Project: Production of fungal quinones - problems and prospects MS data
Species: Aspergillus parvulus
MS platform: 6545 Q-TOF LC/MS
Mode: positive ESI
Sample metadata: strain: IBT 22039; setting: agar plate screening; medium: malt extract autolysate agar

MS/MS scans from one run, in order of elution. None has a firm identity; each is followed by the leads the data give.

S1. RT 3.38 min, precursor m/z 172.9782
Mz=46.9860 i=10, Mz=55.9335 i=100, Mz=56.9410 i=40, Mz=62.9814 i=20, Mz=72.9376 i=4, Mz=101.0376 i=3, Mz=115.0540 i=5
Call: Likely inorganic or metal-containing ion. (p = 0.80)

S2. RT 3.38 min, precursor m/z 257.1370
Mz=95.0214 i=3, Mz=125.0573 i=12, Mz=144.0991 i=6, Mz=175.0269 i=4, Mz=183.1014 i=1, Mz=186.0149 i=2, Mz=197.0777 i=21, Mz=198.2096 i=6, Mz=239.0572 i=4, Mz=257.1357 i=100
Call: Formula: undetermined. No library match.

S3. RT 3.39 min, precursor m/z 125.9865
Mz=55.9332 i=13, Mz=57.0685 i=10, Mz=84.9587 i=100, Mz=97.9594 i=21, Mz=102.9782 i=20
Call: Likely inorganic or metal-containing ion. (p = 0.65)

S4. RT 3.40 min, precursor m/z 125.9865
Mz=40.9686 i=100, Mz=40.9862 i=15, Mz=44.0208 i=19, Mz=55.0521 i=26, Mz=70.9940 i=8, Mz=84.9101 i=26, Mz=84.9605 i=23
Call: Likely inorganic or metal-containing ion. (p = 0.65)

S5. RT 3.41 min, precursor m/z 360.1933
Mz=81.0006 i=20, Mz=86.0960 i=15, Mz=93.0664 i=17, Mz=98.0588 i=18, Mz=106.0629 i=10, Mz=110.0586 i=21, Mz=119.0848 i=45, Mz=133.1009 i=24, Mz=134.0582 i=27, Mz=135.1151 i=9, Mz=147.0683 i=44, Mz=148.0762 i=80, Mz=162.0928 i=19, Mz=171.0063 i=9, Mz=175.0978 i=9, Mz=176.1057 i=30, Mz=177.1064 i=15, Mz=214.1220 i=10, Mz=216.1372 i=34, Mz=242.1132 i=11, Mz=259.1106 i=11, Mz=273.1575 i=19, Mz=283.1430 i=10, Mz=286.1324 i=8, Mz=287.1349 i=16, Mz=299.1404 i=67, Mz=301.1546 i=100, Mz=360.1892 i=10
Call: Ion formula probably C19H26N3O4+. A better scan would help confirm this.

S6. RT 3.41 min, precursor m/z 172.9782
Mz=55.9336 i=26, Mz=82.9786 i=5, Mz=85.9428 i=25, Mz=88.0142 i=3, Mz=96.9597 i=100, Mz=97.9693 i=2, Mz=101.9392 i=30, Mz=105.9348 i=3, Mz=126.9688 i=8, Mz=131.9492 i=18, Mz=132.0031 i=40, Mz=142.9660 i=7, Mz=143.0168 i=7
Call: Likely inorganic or metal-containing ion. (p = 0.80)

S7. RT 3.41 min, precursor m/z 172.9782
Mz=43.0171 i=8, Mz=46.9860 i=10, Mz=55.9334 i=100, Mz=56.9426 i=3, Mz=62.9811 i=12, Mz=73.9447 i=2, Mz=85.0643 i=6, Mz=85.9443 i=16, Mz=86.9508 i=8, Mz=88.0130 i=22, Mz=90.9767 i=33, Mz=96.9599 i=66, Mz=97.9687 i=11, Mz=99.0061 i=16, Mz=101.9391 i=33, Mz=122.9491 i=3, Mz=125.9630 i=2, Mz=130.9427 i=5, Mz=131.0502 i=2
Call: Likely inorganic or metal-containing ion. (p = 0.80)

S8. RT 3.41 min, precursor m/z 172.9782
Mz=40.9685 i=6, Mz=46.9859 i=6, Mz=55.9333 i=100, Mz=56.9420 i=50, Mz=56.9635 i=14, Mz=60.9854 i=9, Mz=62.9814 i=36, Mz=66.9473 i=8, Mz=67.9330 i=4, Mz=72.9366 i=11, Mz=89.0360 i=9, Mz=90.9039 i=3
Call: Likely inorganic or metal-containing ion. (p = 0.80)

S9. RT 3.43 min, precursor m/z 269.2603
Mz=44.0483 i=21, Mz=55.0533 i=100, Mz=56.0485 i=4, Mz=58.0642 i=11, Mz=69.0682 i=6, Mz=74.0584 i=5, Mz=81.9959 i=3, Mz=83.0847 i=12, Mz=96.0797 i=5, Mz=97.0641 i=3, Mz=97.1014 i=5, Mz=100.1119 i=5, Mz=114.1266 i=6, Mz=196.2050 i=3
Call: C16H33N2O+; most likely C16H32N2O as [M+H]+. No structure assigned. (p = 0.85).
Peaks:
- 114.1266 C7H16N+
- 100.1119 C6H14N+
- 97.1014 C7H13+
- 96.0797 C6H10N+
- 83.0847 C6H11+
- 58.0642 C3H8N+
- 56.0485 C3H6N+
- 55.0533 C4H7+
- 44.0483 C2H6N+

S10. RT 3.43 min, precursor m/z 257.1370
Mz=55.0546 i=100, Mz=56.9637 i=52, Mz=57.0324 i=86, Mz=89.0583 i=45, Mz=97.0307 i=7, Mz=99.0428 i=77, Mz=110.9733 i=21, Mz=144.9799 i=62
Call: By mass alone: 89.0583 C4H9O2+, 57.0324 C3H5O+, 55.0546 C4H7+. Candidate ion formulas, none certain: C11H22NaO5+ (61% of fragment height). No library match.

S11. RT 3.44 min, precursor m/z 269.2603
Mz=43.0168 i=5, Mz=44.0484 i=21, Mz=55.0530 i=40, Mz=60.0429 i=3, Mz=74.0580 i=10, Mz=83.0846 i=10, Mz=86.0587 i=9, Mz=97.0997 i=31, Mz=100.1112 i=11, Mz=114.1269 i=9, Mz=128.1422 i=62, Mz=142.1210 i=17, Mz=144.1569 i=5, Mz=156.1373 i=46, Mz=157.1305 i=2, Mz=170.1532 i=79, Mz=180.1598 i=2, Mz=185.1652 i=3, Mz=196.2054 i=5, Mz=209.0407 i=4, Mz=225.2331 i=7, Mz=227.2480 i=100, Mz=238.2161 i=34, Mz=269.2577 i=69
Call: C16H33N2O+; most likely C16H32N2O as [M+H]+. No structure assigned. (p = 0.71).
Peaks:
- 269.2577 precursor
- 238.2161 C15H28NO+ loss of CH5N
- 196.2054 C13H26N+ loss of C3H7NO
- 170.1532 C10H20NO+ loss of C6H13N
- 156.1373 C9H18NO+
- 142.1210 C8H16NO+
- 128.1422 C8H18N+
- 114.1269 C7H16N+
- 100.1112 C6H14N+
- 97.0997 C7H13+
- 86.0587 C4H8NO+
- 83.0846 C6H11+
- 55.0530 C4H7+
- 44.0484 C2H6N+
- 43.0168 C2H3O+

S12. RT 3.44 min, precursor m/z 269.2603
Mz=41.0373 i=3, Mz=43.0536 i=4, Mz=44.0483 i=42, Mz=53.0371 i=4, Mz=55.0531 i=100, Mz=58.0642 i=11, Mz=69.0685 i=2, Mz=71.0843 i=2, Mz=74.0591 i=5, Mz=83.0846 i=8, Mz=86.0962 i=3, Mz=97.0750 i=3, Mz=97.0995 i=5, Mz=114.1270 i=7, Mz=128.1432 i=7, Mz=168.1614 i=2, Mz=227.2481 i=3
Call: C16H33N2O+; most likely C16H32N2O as [M+H]+. No structure assigned. (p = 0.85).
Peaks:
- 128.1432 C8H18N+
- 114.1270 C7H16N+
- 97.0995 C7H13+
- 83.0846 C6H11+
- 74.0591 C3H8NO+
- 58.0642 C3H8N+
- 55.0531 C4H7+
- 44.0483 C2H6N+
- 43.0536 C3H7+

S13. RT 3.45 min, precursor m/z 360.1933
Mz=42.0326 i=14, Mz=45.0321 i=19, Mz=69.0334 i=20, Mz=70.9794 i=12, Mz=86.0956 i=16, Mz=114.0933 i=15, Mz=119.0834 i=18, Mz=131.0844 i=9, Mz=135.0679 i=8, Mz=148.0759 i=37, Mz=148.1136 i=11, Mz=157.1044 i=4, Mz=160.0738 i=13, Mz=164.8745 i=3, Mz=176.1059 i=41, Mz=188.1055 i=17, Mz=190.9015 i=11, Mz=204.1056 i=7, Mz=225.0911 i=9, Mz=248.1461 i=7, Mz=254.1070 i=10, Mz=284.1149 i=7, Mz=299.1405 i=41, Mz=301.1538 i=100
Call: C19H26N3O4+; most likely C19H25N3O4 as [M+H]+. No structure assigned. (p = 0.78).
Peaks:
- 301.1538 C17H21N2O3+ loss of C2H5NO
- 188.1055 C12H14NO+
- 176.1059 C11H14NO+
- 160.0738 C10H10NO+
- 131.0844 C10H11+
- 86.0956 C5H12N+
- 69.0334 C4H5O+
- 42.0326 C2H4N+

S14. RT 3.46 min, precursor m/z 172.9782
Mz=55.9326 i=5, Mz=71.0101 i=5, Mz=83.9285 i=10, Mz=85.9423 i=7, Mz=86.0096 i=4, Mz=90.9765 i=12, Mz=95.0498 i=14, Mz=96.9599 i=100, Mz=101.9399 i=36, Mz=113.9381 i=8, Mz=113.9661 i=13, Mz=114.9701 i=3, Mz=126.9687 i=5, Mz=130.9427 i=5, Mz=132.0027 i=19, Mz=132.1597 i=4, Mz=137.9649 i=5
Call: Likely inorganic or metal-containing ion. (p = 0.80)

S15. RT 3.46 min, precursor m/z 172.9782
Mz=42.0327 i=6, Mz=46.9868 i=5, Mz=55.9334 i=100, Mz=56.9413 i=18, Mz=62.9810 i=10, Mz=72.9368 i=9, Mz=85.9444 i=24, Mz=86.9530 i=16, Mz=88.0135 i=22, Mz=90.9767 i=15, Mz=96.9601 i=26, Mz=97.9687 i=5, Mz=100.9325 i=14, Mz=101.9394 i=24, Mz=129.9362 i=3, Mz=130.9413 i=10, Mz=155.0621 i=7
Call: Likely inorganic or metal-containing ion. (p = 0.80)

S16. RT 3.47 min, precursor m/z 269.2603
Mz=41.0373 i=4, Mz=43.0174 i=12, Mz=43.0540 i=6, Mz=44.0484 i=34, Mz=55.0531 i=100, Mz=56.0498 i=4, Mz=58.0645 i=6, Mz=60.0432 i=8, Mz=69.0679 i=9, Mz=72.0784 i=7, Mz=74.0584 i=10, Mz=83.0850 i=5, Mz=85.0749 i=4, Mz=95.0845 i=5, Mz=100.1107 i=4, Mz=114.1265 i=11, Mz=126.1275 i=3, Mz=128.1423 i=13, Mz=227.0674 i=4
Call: C16H33N2O+; most likely C16H32N2O as [M+H]+. No structure assigned. (p = 0.86).
Peaks:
- 128.1423 C8H18N+
- 114.1265 C7H16N+
- 95.0845 C7H11+
- 85.0749 C4H9N2+
- 83.0850 C6H11+
- 60.0432 C2H6NO+
- 58.0645 C3H8N+
- 55.0531 C4H7+
- 44.0484 C2H6N+
- 43.0540 C3H7+
- 43.0174 C2H3O+

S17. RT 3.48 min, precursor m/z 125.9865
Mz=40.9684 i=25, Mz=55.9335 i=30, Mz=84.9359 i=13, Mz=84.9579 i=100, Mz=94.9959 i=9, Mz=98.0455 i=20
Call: Likely inorganic or metal-containing ion. (p = 0.80)

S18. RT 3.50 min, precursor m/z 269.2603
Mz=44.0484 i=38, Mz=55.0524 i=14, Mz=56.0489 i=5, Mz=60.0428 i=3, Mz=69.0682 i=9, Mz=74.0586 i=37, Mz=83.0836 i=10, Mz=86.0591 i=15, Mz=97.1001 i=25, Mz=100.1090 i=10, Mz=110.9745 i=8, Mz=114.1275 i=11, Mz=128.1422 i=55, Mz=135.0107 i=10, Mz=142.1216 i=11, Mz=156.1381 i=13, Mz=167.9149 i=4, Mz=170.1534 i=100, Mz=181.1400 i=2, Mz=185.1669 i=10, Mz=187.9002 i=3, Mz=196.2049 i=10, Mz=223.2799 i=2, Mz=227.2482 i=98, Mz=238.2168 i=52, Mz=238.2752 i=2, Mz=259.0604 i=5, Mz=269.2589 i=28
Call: C16H33N2O+; most likely C16H32N2O as [M+H]+. No structure assigned. (p = 0.71).
Peaks:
- 269.2589 precursor
- 196.2049 C13H26N+ loss of C3H7NO
- 170.1534 C10H20NO+ loss of C6H13N
- 156.1381 C9H18NO+
- 142.1216 C8H16NO+
- 128.1422 C8H18N+
- 114.1275 C7H16N+
- 97.1001 C7H13+
- 86.0591 C4H8NO+
- 74.0586 C3H8NO+
- 56.0489 C3H6N+
- 44.0484 C2H6N+

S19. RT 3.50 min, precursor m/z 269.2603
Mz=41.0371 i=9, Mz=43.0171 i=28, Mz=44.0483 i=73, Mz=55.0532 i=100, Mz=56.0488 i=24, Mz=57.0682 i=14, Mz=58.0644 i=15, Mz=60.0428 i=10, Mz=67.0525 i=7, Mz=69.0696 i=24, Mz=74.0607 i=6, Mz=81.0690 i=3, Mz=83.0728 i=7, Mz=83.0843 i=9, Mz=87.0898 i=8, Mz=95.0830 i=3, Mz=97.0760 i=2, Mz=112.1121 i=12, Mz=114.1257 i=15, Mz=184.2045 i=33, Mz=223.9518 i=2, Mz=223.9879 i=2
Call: C16H33N2O+; most likely C16H32N2O as [M+H]+. No structure assigned. (p = 0.83).
Peaks:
- 184.2045 C12H26N+ loss of C4H7NO
- 112.1121 C7H14N+
- 83.0843 C6H11+
- 69.0696 C5H9+
- 58.0644 C3H8N+
- 56.0488 C3H6N+
- 55.0532 C4H7+
- 44.0483 C2H6N+
- 43.0171 C2H3O+
